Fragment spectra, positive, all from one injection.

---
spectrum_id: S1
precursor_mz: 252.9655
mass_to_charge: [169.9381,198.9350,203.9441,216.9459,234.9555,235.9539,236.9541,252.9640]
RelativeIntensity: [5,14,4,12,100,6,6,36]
Likely inorganic or metal-containing ion. Confidence 0.80. Elutes at 0.0 min.

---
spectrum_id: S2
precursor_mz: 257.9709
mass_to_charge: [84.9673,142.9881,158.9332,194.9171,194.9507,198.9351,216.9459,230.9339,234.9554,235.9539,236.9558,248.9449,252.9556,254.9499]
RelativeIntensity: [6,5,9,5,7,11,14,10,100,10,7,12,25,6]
Likely inorganic or metal-containing ion. Confidence 0.80. Elutes at 0.0 min.

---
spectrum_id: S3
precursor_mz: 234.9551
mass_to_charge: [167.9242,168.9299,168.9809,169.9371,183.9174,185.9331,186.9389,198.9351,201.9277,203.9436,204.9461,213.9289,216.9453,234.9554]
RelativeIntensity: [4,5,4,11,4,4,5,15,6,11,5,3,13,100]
Likely inorganic or metal-containing ion. Confidence 0.80. Elutes at 0.0 min.

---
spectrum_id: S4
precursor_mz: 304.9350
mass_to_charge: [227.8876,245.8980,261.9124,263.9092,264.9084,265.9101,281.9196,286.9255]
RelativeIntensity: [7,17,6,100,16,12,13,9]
Likely inorganic or metal-containing ion. Confidence 0.80. Elutes at 0.1 min.

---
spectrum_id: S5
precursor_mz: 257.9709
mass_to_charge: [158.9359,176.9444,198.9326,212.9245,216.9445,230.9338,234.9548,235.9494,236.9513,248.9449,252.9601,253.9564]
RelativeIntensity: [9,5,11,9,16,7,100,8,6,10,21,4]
Likely inorganic or metal-containing ion. Confidence 0.80. Elutes at 0.1 min.

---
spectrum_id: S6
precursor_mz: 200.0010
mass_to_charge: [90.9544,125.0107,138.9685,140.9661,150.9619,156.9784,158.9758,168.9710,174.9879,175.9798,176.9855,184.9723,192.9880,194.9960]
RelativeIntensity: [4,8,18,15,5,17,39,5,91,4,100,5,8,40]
Likely inorganic or metal-containing ion. Confidence 0.80. Elutes at 0.1 min.

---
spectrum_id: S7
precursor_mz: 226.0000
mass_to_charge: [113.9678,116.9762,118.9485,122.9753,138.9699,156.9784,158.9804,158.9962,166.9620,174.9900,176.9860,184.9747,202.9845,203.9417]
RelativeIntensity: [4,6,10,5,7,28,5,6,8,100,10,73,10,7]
Likely inorganic or metal-containing ion. Confidence 0.80. Elutes at 0.1 min.

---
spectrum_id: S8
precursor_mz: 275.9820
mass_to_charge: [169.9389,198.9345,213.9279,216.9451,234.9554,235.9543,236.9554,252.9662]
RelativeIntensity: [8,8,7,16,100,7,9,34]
Likely inorganic or metal-containing ion. Confidence 0.80. Elutes at 0.1 min.

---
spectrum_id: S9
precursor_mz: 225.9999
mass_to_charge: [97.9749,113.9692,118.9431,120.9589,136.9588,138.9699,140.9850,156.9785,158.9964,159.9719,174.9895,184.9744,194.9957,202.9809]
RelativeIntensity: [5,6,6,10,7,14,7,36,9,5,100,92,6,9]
Likely inorganic or metal-containing ion. Confidence 0.80. Elutes at 0.2 min.

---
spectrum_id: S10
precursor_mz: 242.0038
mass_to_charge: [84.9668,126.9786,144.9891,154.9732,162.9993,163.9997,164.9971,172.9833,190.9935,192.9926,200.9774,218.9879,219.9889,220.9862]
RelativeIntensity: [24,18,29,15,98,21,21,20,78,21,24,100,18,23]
Likely inorganic or metal-containing ion. Confidence 0.80. Elutes at 0.3 min.

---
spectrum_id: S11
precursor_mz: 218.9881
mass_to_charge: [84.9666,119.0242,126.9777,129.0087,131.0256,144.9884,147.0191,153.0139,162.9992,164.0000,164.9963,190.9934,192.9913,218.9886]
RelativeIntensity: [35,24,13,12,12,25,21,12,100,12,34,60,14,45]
Precursor loses CO to 190.9934, C2H2O3 to 144.9884. Elutes at 0.3 min.

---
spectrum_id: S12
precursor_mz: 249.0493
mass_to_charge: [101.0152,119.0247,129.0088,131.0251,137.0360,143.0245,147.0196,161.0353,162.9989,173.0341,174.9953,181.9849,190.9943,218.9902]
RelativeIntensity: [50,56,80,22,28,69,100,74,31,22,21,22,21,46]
Probably not a sample metabolite as such: calcium adduct ion, CaC11H14N2Cl+. Confidence 0.58. Elutes at 0.4 min.

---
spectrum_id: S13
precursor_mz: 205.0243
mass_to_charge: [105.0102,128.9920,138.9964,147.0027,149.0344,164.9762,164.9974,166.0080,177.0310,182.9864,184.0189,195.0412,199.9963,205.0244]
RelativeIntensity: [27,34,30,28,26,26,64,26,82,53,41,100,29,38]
Probably not a sample metabolite as such: iron adduct ion, FeC6H15NOS+. A better scan would help confirm this. Confidence 0.92. Elutes at 0.4 min.

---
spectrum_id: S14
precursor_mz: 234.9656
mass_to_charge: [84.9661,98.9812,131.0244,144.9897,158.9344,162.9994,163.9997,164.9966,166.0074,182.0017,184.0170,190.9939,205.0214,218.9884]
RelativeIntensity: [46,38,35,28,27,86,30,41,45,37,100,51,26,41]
Unknown. Elutes at 0.4 min.

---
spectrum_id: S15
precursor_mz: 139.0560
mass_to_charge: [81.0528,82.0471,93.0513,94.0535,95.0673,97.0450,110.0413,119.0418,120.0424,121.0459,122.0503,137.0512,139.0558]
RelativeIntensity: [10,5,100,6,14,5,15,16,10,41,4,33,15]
Precursor loses H2O to 121.0459, CH2O2 to 93.0513. Elutes at 0.4 min.

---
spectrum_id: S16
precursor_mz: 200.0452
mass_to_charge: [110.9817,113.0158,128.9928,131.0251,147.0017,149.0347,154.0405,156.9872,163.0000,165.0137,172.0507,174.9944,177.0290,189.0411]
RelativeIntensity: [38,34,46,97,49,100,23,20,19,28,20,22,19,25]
Precursor loses CO to 172.0507, CH2O2 to 154.0405. Elutes at 0.4 min.

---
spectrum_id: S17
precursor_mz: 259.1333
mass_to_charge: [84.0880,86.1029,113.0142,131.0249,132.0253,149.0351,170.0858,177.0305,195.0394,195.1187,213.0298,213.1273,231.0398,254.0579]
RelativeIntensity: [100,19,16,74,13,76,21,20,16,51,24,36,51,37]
Precursor loses CH2O2 to 213.1273, CH2O2 + H2O to 195.1187. Elutes at 0.5 min.

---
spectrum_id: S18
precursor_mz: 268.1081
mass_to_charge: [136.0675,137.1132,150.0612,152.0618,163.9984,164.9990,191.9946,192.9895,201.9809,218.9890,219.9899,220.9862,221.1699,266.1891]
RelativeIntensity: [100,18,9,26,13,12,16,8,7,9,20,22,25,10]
Composition C10H14N5O4+; not identified further. A better scan would help confirm this. Some main peaks are unassigned, so the spectrum may be mixed. Elutes at 0.5 min.

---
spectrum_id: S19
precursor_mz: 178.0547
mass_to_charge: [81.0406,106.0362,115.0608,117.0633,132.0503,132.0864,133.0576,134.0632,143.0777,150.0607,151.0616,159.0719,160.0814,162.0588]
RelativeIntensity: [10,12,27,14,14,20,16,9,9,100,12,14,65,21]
Composition C6H12NO3S+; not identified further. A better scan would help confirm this. Elutes at 0.7 min.

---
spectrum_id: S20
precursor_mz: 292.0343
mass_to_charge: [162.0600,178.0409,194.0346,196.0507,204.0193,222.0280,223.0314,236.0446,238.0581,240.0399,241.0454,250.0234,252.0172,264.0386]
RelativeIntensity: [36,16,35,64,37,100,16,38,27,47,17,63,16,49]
Probably not a sample metabolite as such: calcium adduct ion, CaC12H14NO3S+. Confidence 0.84. Elutes at 0.7 min.

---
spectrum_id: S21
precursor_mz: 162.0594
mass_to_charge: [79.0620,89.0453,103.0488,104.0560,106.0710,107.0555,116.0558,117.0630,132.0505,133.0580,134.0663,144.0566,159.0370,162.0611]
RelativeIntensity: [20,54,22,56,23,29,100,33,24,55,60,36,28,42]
Ion formula probably C6H12NO2S+. A better scan would help confirm this. Some main peaks are unassigned, so the spectrum may be mixed. Elutes at 0.7 min.

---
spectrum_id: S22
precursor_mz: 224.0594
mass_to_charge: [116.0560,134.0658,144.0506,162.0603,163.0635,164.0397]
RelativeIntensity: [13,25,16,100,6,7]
Ion formula probably C7H14NO5S+. Another ion of the same compound would help confirm this. Confidence 0.68. Elutes at 0.7 min.
Fragment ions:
- 162.0603: C6H12NO2S+ loss of CH2O3
- 164.0397: C5H10NO3S+ loss of C2H4O2

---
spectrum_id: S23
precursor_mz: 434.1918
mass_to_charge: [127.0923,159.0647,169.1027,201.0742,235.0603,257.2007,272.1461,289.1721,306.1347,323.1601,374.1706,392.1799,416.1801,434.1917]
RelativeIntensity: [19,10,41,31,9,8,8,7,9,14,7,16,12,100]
C17H32N5O4S2+; most likely C17H31N5O4S2 as [M+H]+. No structure assigned. A better scan would help confirm this. Confidence 0.77. Elutes at 0.8 min.
Fragment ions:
- 169.1027: C13H13+
- 201.0742: C13H13S+
- 289.1721: C12H25N4O2S+ loss of C5H7NO2S
- 306.1347: C12H24N3O2S2+ loss of C5H8N2O2
- 323.1601: C12H27N4O2S2+ loss of C5H5NO2
- 374.1706: C15H28N5O2S2+ loss of C2H4O2
- 392.1799: C15H30N5O3S2+ loss of C2H2O
- 416.1801: C17H30N5O3S2+ loss of H2O
- 434.1917: C17H32N5O4S2+ precursor

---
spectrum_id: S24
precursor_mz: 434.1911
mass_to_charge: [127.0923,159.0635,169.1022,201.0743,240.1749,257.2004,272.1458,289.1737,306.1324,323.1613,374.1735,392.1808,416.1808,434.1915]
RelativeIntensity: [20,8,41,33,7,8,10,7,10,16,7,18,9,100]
C17H32N5O4S2+; most likely C17H31N5O4S2 as [M+H]+. No structure assigned. A better scan would help confirm this. Confidence 0.79. Elutes at 0.9 min.
Fragment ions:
- 169.1022: C13H13+
- 201.0743: C13H13S+
- 289.1737: C12H25N4O2S+ loss of C5H7NO2S
- 306.1324: C12H24N3O2S2+ loss of C5H8N2O2
- 323.1613: C12H27N4O2S2+ loss of C5H5NO2
- 374.1735: C15H28N5O2S2+ loss of C2H4O2
- 392.1808: C15H30N5O3S2+ loss of C2H2O
- 416.1808: C17H30N5O3S2+ loss of H2O
- 434.1915: C17H32N5O4S2+ precursor

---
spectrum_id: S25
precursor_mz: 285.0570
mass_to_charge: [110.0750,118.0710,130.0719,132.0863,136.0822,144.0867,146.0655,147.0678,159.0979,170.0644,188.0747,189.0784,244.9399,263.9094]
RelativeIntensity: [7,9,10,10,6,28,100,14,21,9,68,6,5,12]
Composition C11H13N2O5S+; not identified further. Some main peaks are unassigned, so the spectrum may be mixed. Elutes at 0.9 min.

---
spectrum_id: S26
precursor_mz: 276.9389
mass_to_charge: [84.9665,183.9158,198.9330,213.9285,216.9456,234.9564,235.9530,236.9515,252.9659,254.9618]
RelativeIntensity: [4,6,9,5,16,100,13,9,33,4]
Likely inorganic or metal-containing ion. Confidence 0.80. Elutes at 1.1 min.

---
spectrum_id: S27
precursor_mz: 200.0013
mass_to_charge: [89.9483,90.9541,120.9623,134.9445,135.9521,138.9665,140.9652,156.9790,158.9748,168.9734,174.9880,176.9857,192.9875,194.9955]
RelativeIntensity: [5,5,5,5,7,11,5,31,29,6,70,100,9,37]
Likely inorganic or metal-containing ion. Confidence 0.80. Elutes at 1.3 min.

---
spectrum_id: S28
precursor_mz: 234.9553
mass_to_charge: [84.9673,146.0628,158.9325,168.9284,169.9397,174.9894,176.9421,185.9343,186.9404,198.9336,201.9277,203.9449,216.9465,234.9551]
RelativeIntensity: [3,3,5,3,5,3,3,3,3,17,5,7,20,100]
Likely inorganic or metal-containing ion. Confidence 0.80. Elutes at 1.3 min.

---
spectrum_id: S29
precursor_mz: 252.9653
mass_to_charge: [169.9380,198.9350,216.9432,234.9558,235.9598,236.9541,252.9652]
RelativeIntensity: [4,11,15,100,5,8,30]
Likely inorganic or metal-containing ion. Confidence 0.80. Elutes at 1.3 min.

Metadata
Species: Mus musculus
Instrument: impact
Study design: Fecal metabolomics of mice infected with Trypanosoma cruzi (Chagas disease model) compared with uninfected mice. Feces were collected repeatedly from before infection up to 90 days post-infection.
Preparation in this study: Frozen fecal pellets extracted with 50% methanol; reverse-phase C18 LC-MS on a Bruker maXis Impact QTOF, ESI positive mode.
Latitude and longitude as deposited: 32.84 N, 117.26 W
Health: Chagas disease (infected)
Treatment: Trypanosoma cruzi infection (CL+Luc)
Material: feces
Method: LC-MS C18 positive ESI, maXis Impact
Time: day 49 post-infection
Extract: 50% methanol
Infection phase: post
